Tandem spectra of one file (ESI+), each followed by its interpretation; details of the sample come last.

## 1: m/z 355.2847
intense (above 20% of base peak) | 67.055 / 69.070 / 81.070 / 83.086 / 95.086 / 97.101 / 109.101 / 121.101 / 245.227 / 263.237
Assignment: Assigned ions: 263.237 C18H31O+, 245.227 C18H29+, 95.086 C7H11+, 81.070 C6H9+. C21H39O4+; most likely C21H38O4 as [M+H]+. No structure assigned. Confidence 0.97. RT = 7.3 min

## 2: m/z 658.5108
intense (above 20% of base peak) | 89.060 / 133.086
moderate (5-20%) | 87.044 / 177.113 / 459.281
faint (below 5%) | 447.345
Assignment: Assigned ions: 133.086 C6H13O3+, 89.060 C4H9O2+. C33H72NO11+; most likely C33H68O11 as [M+NH4]+. No structure assigned. Likely class: Organooxygen compounds. Confidence 0.78. RT = 7.3 min.
Structure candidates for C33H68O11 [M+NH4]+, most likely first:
C13-Alcohol-10-ethoxylate, CCCCCCCCCCCCCOCCOCCOCCOCCOCCOCCOCCOCCOCCOCCO: 0.23
CCCCCCCCCCCC(C)OCCOCCOCCOCCOCCOCCOCCOCCOCCOCCO: 0.20
CC(C)CCCCCCCCCCOCCOCCOCCOCCOCCOCCOCCOCCOCCOCCO: 0.05
something else: 0.52

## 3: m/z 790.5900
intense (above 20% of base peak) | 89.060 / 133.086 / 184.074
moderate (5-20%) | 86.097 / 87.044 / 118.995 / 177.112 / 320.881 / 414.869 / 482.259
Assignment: By mass alone: 133.086 C6H13O3+, 89.060 C4H9O2+, 87.044 C4H7O2+, 86.097 C5H12N+. Often a marker: 133.086 (polyethylene glycol unit), 89.060 (polyethylene glycol unit); isomers are possible. RT = 7.2 min

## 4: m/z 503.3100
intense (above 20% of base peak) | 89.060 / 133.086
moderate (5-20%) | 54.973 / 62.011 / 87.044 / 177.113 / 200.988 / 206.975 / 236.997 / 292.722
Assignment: By mass alone: 133.086 C6H13O3+, 89.060 C4H9O2+, 87.044 C4H7O2+. Often a marker: 133.086 (polyethylene glycol unit), 89.060 (polyethylene glycol unit); isomers are possible. RT = 7.3 min

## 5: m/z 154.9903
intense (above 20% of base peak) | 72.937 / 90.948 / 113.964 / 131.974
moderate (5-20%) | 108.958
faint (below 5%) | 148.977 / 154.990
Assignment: Reads as inorganic or metal-containing ion. Confidence 0.80. RT = 7.3 min

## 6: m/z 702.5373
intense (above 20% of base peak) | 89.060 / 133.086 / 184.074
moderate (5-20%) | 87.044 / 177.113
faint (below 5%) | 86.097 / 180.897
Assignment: By mass alone: 133.086 C6H13O3+, 89.060 C4H9O2+, 87.044 C4H7O2+. Often a marker: 133.086 (polyethylene glycol unit), 89.060 (polyethylene glycol unit); isomers are possible. RT = 7.2 min

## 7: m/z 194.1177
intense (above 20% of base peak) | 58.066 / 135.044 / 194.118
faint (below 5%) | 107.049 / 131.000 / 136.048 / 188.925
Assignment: Main product ions: 135.044 C8H7O2+, 58.066 C3H8N+. Tentatively (4-carboxyphenyl)methyl-trimethylazanium, C[N+](C)(C)Cc1ccc(C(=O)O)cc1 (C11H16NO2, [M]+). Confidence 0.58. RT = 7.3 min.
Structure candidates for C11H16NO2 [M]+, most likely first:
(4-carboxyphenyl)methyl-trimethylazanium, C[N+](C)(C)Cc1ccc(C(=O)O)cc1: 0.58
(3-carboxyphenyl)methyl-trimethylazanium, C[N+](C)(C)Cc1cccc(C(=O)O)c1: 0.06
something else: 0.36

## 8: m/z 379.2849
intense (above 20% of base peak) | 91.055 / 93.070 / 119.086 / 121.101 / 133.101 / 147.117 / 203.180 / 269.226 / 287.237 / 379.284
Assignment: Fragment formulas: 287.237 C20H31O+, 269.226 C20H29+. C23H39O4+; most likely C23H38O4 as [M+H]+. No structure assigned. Likely class: Glycerolipids. Confidence 0.99. RT = 7.3 min

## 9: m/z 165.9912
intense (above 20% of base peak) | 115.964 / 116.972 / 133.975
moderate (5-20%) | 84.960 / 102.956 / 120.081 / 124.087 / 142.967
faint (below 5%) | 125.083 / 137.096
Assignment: Reads as inorganic or metal-containing ion. Confidence 0.80. RT = 7.1 min

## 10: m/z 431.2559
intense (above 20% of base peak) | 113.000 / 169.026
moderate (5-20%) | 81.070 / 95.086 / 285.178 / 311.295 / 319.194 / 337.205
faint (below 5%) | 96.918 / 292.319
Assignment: Ion formula probably C24H35N2O5+. This scan alone may not settle the call. Some main peaks are unassigned, so the spectrum may be mixed. RT = 7.3 min

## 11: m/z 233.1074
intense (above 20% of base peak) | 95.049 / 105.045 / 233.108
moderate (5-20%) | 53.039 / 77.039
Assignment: Fragment formulas: 105.045 C6H5N2+, 53.039 C4H5+. C16H13N2+; most likely C16H12N2 as [M+H]+. No structure assigned. Some main peaks are unassigned, so the spectrum may be mixed. RT = 7.3 min

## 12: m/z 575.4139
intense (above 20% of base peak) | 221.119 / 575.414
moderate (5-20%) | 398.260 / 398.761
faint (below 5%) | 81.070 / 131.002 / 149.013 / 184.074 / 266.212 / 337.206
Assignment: Composition C29H60NaO9+; not identified further. Another ion of the same compound would help confirm this. RT = 7.3 min

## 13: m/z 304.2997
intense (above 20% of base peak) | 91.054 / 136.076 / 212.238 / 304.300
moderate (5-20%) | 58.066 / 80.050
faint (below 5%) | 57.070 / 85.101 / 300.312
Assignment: Fragment formulas: 212.238 C14H30N+, 91.054 C7H7+, 85.101 C6H13+, 80.050 C5H6N+, 58.066 C3H8N+, 57.070 C4H9+. Ion formula probably C21H38N+. Confidence 0.83. RT = 7.3 min

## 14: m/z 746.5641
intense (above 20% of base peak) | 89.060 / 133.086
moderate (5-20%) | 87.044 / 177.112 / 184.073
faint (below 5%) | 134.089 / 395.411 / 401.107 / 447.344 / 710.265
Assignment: Main product ions: 177.112 C8H17O4+, 133.086 C6H13O3+, 89.060 C4H9O2+, 87.044 C4H7O2+. C37H80NO13+; most likely C37H76O13 as [M+NH4]+. No structure assigned. Confidence 0.88. RT = 7.2 min.
Structure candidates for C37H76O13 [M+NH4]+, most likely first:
CCCCCCCCCCCCCOCCOCCOCCOCCOCCOCCOCCOCCOCCOCCOCCOCCO: 0.46
CC(C)CCCCCCCCCCOCCOCCOCCOCCOCCOCCOCCOCCOCCOCCOCCOCCO: 0.04
something else: 0.50

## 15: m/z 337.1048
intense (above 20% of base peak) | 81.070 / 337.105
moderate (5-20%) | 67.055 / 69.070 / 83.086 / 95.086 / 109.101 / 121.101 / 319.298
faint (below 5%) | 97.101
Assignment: Fragment formulas: 95.086 C7H11+, 81.070 C6H9+. C18H18NaO5+; most likely C18H18O5 as [M+Na]+. No structure assigned. Confidence 0.74. RT = 7.2 min

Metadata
Sample origin: Mus musculus
Acquired on: Q Exactive
Method: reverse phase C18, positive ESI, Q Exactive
Extract: methanol-water (1:1)
Data set: ABX 3D Mouse Plates 1-16
